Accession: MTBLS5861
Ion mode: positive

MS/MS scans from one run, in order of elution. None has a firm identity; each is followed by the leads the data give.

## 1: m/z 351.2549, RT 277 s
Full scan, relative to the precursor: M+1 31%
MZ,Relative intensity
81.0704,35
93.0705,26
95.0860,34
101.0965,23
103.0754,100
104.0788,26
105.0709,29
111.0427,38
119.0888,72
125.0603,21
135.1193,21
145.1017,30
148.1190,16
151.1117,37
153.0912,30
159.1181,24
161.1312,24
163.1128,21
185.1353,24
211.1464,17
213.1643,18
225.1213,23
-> Best ion formula, uncertain: C21H35O4+.

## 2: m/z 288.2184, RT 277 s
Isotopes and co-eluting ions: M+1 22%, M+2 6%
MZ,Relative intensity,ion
71.0490,5,C4H7O+
77.0410,5,
83.0857,10,C6H11+
88.0390,100,C3H6NO2+
89.0583,18,
93.0677,11,
98.9761,15,
101.0986,13,
105.0714,7,
106.0738,5,
107.0471,7,
109.1081,10,
131.0857,8,C10H11+
145.0989,6,
162.1364,6,
170.1179,54,C9H16NO2+
174.0920,7,
206.9972,6,
228.0783,6,
246.1076,8,
247.1918,7,C13H27O4+
271.2049,5,
-> Best ion formula, uncertain: C15H30NO4+.

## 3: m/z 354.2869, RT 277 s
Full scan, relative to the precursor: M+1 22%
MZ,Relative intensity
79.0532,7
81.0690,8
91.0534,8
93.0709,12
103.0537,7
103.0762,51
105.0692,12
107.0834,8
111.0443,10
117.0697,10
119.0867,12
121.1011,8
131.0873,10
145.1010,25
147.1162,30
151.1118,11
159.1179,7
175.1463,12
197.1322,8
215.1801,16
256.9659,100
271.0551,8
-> Best ion formula, uncertain: C17H40NO6+. The call may need more than this one scan.

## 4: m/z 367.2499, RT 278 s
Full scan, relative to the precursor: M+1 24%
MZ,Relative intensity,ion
79.0529,8,
81.0692,8,C6H9+
93.0698,12,C7H9+
95.0876,6,
99.0827,6,
105.0694,7,C8H9+
107.0868,11,C8H11+
119.0854,8,C9H11+
121.0656,7,C8H9O+
125.0964,19,C8H13O+
133.1024,9,C10H13+
145.1024,7,C11H13+
149.0984,12,
151.1135,9,
159.1158,6,
161.0947,7,
165.1276,6,C11H17O+
171.1169,6,C13H15+
275.2009,6,C18H27O2+
277.2201,7,
293.2124,100,C18H29O3+
294.2163,28,
-> Best ion formula, uncertain: C21H35O5+.

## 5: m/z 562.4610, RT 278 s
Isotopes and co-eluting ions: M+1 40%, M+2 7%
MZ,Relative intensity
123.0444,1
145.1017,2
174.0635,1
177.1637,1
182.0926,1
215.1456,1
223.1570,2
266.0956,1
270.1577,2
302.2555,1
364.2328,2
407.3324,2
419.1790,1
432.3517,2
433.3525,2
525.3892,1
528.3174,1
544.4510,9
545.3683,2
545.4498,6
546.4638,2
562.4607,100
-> Neutral losses: H2O to 544.4510. Small ions: 145.1017 C11H13+. Formula: undetermined. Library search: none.

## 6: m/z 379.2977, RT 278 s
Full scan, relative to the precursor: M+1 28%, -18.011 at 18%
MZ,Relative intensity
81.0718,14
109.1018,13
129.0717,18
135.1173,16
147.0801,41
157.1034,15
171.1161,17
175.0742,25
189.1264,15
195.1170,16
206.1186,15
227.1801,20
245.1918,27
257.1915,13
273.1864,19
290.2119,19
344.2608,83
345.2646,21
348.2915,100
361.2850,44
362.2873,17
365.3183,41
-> Best ion formula, uncertain: C22H39N2O3+. This scan alone may not settle the call.

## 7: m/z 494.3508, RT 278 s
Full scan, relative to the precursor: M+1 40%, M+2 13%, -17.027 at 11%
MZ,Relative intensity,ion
85.0289,7,C4H5O2+
95.0887,4,
123.0443,46,C7H7O2+
159.1212,4,
163.0754,4,C10H11O2+
188.0684,4,
333.2444,89,C21H33O3+
334.2473,21,
399.2588,4,
435.2780,6,C25H39O6+
436.2854,7,
494.3505,100,C28H48NO6+ (precursor)
-> Best ion formula, uncertain: C28H48NO6+.

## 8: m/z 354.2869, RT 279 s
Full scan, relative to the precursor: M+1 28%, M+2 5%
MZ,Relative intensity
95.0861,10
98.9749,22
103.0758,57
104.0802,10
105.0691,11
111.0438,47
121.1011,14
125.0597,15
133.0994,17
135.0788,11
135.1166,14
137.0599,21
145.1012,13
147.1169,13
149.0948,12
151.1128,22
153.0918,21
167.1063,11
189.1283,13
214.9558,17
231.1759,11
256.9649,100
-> Small ions: 151.1128 C10H15O+, 147.1169 C11H15+, 145.1012 C11H13+, 135.1166 C10H15+, 121.1011 C9H13+, 95.0861 C7H11+. Formula: undetermined. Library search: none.

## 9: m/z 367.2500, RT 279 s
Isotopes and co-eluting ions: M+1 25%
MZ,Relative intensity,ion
79.0540,14,C6H7+
81.0682,8,
91.0546,18,C7H7+
93.0698,15,C7H9+
95.0843,11,
99.0798,9,C6H11O+
105.0695,14,C8H9+
109.1020,8,C8H13+
117.0696,9,C9H9+
119.0843,8,
121.1013,9,C9H13+
125.0961,12,C8H13O+
131.0845,10,
133.1004,7,
145.1000,13,
147.1180,11,C11H15+
151.1147,10,
159.1192,14,
165.1300,9,
275.2007,13,C18H27O2+
293.2123,100,C18H29O3+
294.2147,27,
-> Best ion formula, uncertain: C21H35O5+. This scan alone may not settle the call.

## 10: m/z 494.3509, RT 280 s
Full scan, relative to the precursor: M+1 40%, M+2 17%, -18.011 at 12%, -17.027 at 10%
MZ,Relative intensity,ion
85.0284,5,C4H5O2+
95.0895,6,
123.0444,27,C7H7O2+
128.0788,5,
135.1175,10,C10H15+
140.0744,4,
144.0986,5,
147.0786,5,
155.0714,5,C8H11O3+
165.0922,8,C10H13O2+
173.1372,7,
184.0731,6,
241.9656,4,
315.2341,4,C21H31O2+
322.2637,5,
333.2438,89,C21H33O3+
334.2519,16,C21H34O3+•
423.3323,6,
435.2775,5,C25H39O6+
436.1585,6,
480.3146,5,
494.3512,100,C28H48NO6+ (precursor)
-> Best ion formula, uncertain: C28H48NO6+.

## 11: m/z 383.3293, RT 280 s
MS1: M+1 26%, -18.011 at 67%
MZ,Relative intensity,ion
72.0798,12,
95.0848,14,C7H11+
109.1001,23,
117.0696,15,C9H9+
121.1019,19,C9H13+
125.0959,11,C8H13O+
129.0697,10,C10H9+
147.1181,12,C11H15+
152.0642,9,
159.1164,13,C12H15+
161.1313,10,
215.0255,10,
240.9918,20,
241.1959,16,
277.2168,20,
293.2038,12,
326.3043,16,C20H40NO2+
327.0779,23,
348.2905,100,C22H38NO2+
349.2942,34,
365.3179,67,C22H41N2O2+
366.3090,14,
-> Ion C22H43N2O3+, likely [M+H]+ of C22H42N2O3; structure open. This scan alone may not settle the call.

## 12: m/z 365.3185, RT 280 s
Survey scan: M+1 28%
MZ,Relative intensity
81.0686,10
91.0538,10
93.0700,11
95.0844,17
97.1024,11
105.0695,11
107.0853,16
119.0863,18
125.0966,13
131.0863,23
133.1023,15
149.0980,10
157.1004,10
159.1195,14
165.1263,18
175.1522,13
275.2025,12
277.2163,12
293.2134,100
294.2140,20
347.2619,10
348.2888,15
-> Best ion formula, uncertain: C22H41N2O2+. This ion alone may not settle the call.

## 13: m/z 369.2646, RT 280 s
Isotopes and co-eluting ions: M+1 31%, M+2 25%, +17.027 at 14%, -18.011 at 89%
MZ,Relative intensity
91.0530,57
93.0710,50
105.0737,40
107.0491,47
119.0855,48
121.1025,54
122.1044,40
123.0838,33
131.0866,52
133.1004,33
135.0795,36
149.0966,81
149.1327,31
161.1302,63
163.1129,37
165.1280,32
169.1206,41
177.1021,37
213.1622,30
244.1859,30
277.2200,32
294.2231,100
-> Best ion formula, uncertain: C21H37O5+. This ion alone may not settle the call.

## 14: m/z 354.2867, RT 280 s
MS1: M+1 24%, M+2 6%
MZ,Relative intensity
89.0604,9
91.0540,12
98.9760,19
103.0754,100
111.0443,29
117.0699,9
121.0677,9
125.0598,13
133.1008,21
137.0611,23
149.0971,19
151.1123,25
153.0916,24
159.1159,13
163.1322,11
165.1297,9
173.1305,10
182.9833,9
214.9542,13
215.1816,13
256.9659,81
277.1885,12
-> Small ions: 149.0971 C10H13O+, 137.0611 C8H9O2+, 117.0699 C9H9+, 91.0540 C7H7+, 89.0604 C4H9O2+. Formula: undetermined. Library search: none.

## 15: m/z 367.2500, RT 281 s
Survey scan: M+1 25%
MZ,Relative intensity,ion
81.0690,9,
83.0856,9,C6H11+
91.0536,11,C7H7+
93.0696,17,C7H9+
95.0849,11,C7H11+
107.0854,8,C8H11+
109.1005,11,C8H13+
117.0708,14,C9H9+
121.1002,10,
125.0977,9,
131.0855,9,C10H11+
133.1025,10,C10H13+
135.0806,8,C9H11O+
137.0955,9,C9H13O+
147.0815,9,C10H11O+
149.0963,10,C10H13O+
159.1175,13,C12H15+
162.0923,9,
165.1268,9,
192.1010,8,
293.2123,100,C18H29O3+
294.2157,19,
-> Best ion formula, uncertain: C21H35O5+. This scan alone may not settle the call.

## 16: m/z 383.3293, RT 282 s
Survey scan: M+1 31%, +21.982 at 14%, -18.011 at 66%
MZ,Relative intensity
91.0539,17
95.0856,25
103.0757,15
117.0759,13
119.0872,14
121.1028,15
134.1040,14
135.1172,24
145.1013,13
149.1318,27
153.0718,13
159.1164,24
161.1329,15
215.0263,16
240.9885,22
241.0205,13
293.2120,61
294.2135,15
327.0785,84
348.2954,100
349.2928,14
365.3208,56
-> Best ion formula, uncertain: C22H43N2O3+. This scan alone may not settle the call.

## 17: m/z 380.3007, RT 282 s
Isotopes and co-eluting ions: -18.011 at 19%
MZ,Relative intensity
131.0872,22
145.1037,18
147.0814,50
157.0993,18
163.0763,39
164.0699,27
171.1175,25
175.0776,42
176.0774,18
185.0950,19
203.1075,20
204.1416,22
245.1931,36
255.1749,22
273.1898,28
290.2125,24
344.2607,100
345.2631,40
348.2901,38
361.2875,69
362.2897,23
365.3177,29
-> Best ion formula, uncertain: C22H39N2O3+. The selected precursor is its M+1 isotope peak.

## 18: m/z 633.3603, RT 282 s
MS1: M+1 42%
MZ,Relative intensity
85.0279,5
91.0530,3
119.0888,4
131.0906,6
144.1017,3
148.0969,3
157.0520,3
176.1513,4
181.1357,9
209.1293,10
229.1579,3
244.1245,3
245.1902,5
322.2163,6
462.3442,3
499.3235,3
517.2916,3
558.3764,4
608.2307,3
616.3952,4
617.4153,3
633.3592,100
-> Small ions: 148.0969 C6H14NO3+. Formula: undetermined. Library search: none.

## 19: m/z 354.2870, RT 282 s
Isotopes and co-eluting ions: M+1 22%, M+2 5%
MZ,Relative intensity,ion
87.0439,22,C4H7O2+
95.0854,10,C7H11+
98.9745,12,
101.0974,5,C6H13O+
103.0760,100,C5H11O2+
104.0783,9,
111.0429,9,
119.0697,5,C5H11O3+
119.0847,5,
125.0602,7,C7H9O2+
128.0636,7,
137.0600,8,C8H9O2+
145.1007,7,C11H13+
147.1188,6,
149.0988,12,
151.1128,12,C10H15O+
153.0893,14,
159.1206,5,
163.1355,9,
256.9666,82,
293.2108,7,
317.2191,5,
-> Best ion formula, uncertain: C17H40NO6+. The call may need more than this one scan.

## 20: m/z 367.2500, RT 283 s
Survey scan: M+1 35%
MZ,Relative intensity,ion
89.0591,6,
91.0535,4,C7H7+
97.1004,5,
100.0822,4,
105.0698,5,C8H9+
121.0665,5,
131.0863,4,C10H11+
145.1215,7,
293.2128,100,C18H29O3+
294.2159,20,
327.0844,5,
367.2538,5,
-> Best ion formula, uncertain: C21H35O5+. This scan alone may not settle the call.
Ranked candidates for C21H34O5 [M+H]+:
- Cortolone, CC12CCC(O)CC1CCC1C2C(=O)CC2(C)C1CCC2(O)C(O)CO 0.16
- none of these 0.84

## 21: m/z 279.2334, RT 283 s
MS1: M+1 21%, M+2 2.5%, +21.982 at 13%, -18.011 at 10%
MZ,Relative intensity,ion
77.0397,24,C6H5+
79.0538,30,C6H7+
81.0693,67,C6H9+
89.0599,8,
91.0536,34,C7H7+
93.0702,31,C7H9+
95.0856,100,C7H11+
98.9751,31,
105.0706,16,C8H9+
107.0861,12,C8H11+
109.1016,43,C8H13+
121.1039,14,
123.1179,16,C9H15+
131.0853,15,C10H11+
133.1016,13,C10H13+
134.0962,12,
135.0815,9,C9H11O+
135.1177,15,C10H15+
149.1334,10,C11H17+
159.1165,7,
173.1327,7,
201.0459,24,
-> Probably FA 18:3, C18H30O2, as [M+H]+.

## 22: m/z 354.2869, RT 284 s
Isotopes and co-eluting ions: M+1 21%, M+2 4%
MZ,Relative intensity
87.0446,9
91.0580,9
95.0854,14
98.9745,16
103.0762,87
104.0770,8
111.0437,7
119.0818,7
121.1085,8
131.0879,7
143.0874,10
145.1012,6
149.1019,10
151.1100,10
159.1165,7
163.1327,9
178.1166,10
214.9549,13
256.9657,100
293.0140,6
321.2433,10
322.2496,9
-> Best ion formula, uncertain: C17H40NO6+. The call may need more than this one scan. Some main peaks are unassigned, so the spectrum may be mixed.
